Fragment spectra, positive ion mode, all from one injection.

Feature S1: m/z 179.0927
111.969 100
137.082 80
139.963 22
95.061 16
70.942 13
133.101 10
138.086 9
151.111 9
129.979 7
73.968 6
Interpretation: Precursor loses C2H2O to 137.082. Small ions: 137.082 C6H9N4+, 133.101 C10H13+, 95.061 C5H7N2+. No confident formula. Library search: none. tR 2.4 min.

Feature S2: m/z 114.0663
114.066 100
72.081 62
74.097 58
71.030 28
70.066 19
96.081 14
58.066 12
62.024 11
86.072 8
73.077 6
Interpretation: Best ion formula, uncertain: C4H8N3O+. The call may need more than this one scan. Much of the strong signal is not assigned to this ion. tR 4.8 min.

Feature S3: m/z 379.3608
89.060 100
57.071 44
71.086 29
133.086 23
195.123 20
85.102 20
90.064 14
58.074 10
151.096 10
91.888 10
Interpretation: Best ion formula, uncertain: C21H48NO4+. The selected precursor is its M+1 isotope peak. tR 6.0 min.

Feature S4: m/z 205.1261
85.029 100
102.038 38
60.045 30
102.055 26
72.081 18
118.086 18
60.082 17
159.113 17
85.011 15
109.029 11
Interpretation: The ion is C9H18NO4+. The selected precursor is its M+1 isotope peak. tR 0.3 min.

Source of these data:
Organism: Homo sapiens
Acquired on: Q Exactive
Study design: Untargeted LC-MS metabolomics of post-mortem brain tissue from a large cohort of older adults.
Run details: material: brain tissue
Study: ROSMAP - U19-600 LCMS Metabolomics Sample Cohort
Tags: brain
